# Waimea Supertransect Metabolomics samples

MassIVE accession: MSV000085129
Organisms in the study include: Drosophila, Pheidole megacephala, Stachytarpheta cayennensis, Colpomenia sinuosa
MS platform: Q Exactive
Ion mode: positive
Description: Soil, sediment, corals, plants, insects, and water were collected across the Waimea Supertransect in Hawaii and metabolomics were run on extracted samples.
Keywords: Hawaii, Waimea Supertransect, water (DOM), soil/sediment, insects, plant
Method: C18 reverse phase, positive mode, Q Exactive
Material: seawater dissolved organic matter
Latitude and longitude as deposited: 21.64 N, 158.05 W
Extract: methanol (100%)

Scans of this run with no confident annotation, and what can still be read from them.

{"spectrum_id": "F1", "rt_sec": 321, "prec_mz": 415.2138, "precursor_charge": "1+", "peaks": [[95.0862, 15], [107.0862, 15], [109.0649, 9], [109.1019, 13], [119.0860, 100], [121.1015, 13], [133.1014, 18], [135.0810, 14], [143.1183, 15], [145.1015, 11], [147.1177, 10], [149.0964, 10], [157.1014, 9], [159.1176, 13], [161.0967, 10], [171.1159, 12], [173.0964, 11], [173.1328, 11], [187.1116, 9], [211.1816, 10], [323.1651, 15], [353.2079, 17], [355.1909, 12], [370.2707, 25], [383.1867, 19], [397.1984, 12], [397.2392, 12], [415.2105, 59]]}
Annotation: Small ions: 173.1328 C13H17+, 159.1176 C12H15+, 157.1014 C12H13+, 147.1177 C11H15+, 145.1015 C11H13+, 135.0810 C9H11O+, 133.1014 C10H13+, 121.1015 C9H13+, 119.0860 C9H11+, 109.1019 C8H13+, 107.0862 C8H11+, 95.0862 C7H11+. Formula candidates: C25H27N4O2+ (score 0.09, explains 72%). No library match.

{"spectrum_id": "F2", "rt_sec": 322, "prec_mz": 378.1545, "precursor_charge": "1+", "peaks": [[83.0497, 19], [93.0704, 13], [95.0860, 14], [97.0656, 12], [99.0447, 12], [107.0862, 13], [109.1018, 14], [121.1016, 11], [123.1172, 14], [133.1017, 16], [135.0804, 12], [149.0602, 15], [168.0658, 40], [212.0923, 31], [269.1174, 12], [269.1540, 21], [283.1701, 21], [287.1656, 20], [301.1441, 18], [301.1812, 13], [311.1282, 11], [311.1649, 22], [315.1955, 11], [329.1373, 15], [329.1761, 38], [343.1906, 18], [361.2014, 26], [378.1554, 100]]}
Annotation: Small ions: 133.1017 C10H13+, 123.1172 C9H15+, 121.1016 C9H13+, 109.1018 C8H13+, 107.0862 C8H11+, 99.0447 C5H7O2+, 97.0656 C6H9O+, 95.0860 C7H11+, 93.0704 C7H9+, 83.0497 C5H7O+. No formula scored well. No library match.

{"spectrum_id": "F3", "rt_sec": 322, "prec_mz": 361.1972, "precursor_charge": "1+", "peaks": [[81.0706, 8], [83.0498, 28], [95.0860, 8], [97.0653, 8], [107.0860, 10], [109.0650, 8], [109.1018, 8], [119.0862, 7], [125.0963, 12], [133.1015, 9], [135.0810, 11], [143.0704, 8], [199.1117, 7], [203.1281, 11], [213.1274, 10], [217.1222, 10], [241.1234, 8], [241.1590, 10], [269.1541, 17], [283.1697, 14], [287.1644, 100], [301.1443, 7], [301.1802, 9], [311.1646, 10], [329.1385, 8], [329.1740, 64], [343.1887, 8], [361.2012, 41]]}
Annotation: Small ions: 135.0810 C9H11O+, 133.1015 C10H13+, 119.0862 C9H11+, 109.1018 C8H13+, 107.0860 C8H11+, 97.0653 C6H9O+, 95.0860 C7H11+, 83.0498 C5H7O+, 81.0706 C6H9+. No formula scored well. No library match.

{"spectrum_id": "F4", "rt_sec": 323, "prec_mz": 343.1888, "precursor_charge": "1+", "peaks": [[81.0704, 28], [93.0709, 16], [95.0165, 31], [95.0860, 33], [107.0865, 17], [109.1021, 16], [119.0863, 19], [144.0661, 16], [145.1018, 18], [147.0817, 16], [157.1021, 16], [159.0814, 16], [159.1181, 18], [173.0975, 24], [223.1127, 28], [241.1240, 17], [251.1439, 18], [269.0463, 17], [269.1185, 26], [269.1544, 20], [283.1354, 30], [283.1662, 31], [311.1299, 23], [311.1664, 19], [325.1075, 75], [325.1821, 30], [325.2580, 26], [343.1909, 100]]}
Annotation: Ion formula probably C21H27O4+. A better scan would help confirm this. (p = 0.78).
Peak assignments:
- 81.0704: C6H9+
- 93.0709: C7H9+
- 95.0860: C7H11+
- 107.0865: C8H11+
- 109.1021: C8H13+
- 119.0863: C9H11+
- 145.1018: C11H13+ (C10H14O4 lost)
- 147.0817: C10H11O+ (C11H16O3 lost)
- 157.1021: C12H13+ (C9H14O4 lost)
- 159.0814: C11H11O+ (C10H16O3 lost)
- 159.1181: C12H15+ (C9H12O4 lost)
- 173.0975: C12H13O+ (C9H14O3 lost)
- 223.1127: C16H15O+ (C5H12O3 lost)
- 241.1240: C16H17O2+ (C5H10O2 lost)
- 251.1439: C18H19O+ (C3H8O3 lost)
- 269.1185: C17H17O3+ (C4H10O lost)
- 269.1544: C18H21O2+ (C3H6O2 lost)
- 311.1664: C20H23O3+ (CH4O lost)
- 325.1821: C21H25O3+ (H2O lost)
- 343.1909: precursor

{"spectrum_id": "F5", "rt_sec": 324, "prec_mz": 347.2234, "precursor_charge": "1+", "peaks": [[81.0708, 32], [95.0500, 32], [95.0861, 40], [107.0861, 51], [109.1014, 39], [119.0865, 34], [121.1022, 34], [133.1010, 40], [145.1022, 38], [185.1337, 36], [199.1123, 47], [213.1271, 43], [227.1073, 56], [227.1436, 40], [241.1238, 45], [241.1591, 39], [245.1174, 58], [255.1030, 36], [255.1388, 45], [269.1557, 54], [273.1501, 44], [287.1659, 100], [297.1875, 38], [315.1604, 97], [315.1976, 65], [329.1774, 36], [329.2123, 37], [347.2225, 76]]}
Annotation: Ion formula probably C21H31O4+. (p = 0.79).
Peak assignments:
- 81.0708: C6H9+
- 95.0500: C6H7O+
- 95.0861: C7H11+
- 107.0861: C8H11+
- 109.1014: C8H13+
- 119.0865: C9H11+
- 121.1022: C9H13+
- 133.1010: C10H13+
- 145.1022: C11H13+
- 185.1337: C14H17+ (C7H14O4 lost)
- 199.1123: C14H15O+ (C7H16O3 lost)
- 227.1436: C16H19O+ (C5H12O3 lost)
- 241.1591: C17H21O+ (C4H10O3 lost)
- 245.1174: C15H17O3+ (C6H14O lost)
- 269.1557: C18H21O2+ (C3H10O2 lost)
- 273.1501: C17H21O3+ (C4H10O lost)
- 287.1659: C18H23O3+ (C3H8O lost)
- 297.1875: C20H25O2+ (CH6O2 lost)
- 315.1976: C20H27O3+ (CH4O lost)
- 329.2123: C21H29O3+ (H2O lost)
- 347.2225: precursor

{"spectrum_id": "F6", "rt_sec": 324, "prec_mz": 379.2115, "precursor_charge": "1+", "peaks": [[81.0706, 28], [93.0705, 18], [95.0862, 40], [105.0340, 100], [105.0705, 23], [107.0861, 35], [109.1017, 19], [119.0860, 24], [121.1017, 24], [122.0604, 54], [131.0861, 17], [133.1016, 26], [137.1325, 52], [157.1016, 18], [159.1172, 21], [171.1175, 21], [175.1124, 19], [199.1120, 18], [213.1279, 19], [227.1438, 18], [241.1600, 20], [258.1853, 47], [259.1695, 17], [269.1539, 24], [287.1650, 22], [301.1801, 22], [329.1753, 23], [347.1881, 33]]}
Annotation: Ion formula probably C21H31O6+. (p = 0.67).
Peak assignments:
- 81.0706: C6H9+
- 93.0705: C7H9+
- 95.0862: C7H11+
- 105.0340: C7H5O+
- 105.0705: C8H9+
- 107.0861: C8H11+
- 109.1017: C8H13+
- 119.0860: C9H11+
- 121.1017: C9H13+
- 131.0861: C10H11+
- 133.1016: C10H13+
- 137.1325: C10H17+
- 157.1016: C12H13+
- 159.1172: C12H15+
- 171.1175: C13H15+
- 175.1124: C12H15O+
- 199.1120: C14H15O+ (C7H16O5 lost)
- 213.1279: C15H17O+ (C6H14O5 lost)
- 227.1438: C16H19O+ (C5H12O5 lost)
- 241.1600: C17H21O+ (C4H10O5 lost)
- 259.1695: C17H23O2+ (C4H8O4 lost)
- 269.1539: C18H21O2+ (C3H10O4 lost)
- 287.1650: C18H23O3+ (C3H8O3 lost)
- 301.1801: C19H25O3+ (C2H6O3 lost)
- 329.1753: C20H25O4+ (CH6O2 lost)
- 347.1881: C20H27O5+ (CH4O lost)

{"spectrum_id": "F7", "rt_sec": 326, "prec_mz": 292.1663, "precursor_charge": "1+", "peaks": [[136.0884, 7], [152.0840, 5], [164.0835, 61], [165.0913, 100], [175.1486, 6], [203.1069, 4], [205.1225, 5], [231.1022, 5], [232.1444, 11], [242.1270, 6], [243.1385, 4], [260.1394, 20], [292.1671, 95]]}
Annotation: Likely formula C15H21N3O3 ([M+H]+, ion C15H22N3O3+). (p = 0.71).
Peak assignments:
- 164.0835: C10H12O2+•
- 165.0913: C10H13O2+ (C5H9N3O lost)
- 175.1486: C13H19+ (C2H3N3O3 lost)
- 203.1069: C13H15O2+ (C2H7N3O lost)
- 205.1225: C13H17O2+ (C2H5N3O lost)
- 231.1022: C14H15O3+ (CH7N3 lost)
- 232.1444: C13H18N3O+ (C2H4O2 lost)
- 260.1394: C14H18N3O2+ (CH4O lost)
- 292.1671: precursor

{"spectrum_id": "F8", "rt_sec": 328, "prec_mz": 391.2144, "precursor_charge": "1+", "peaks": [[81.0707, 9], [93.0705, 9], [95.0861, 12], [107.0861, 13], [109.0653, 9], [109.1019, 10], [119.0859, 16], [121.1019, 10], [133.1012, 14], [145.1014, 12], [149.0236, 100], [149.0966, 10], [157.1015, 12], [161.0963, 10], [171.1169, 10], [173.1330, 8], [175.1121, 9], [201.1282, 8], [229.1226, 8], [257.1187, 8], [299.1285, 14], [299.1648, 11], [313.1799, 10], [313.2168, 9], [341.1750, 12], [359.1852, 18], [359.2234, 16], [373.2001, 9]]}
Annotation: Likely formula C22H30O6 ([M+H]+, ion C22H31O6+). (p = 0.85).
Peak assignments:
- 81.0707: C6H9+
- 93.0705: C7H9+
- 95.0861: C7H11+
- 107.0861: C8H11+
- 109.0653: C7H9O+
- 109.1019: C8H13+
- 119.0859: C9H11+
- 121.1019: C9H13+
- 133.1012: C10H13+
- 145.1014: C11H13+
- 149.0236: C8H5O3+
- 149.0966: C10H13O+
- 157.1015: C12H13+
- 161.0963: C11H13O+
- 171.1169: C13H15+
- 173.1330: C13H17+
- 175.1121: C12H15O+
- 201.1282: C14H17O+ (C8H14O5 lost)
- 229.1226: C15H17O2+ (C7H14O4 lost)
- 257.1187: C16H17O3+ (C6H14O3 lost)
- 299.1648: C19H23O3+ (C3H8O3 lost)
- 313.1799: C20H25O3+ (C2H6O3 lost)
- 313.2168: C21H29O2+ (CH2O4 lost)
- 341.1750: C21H25O4+ (CH6O2 lost)
- 359.1852: C21H27O5+ (CH4O lost)
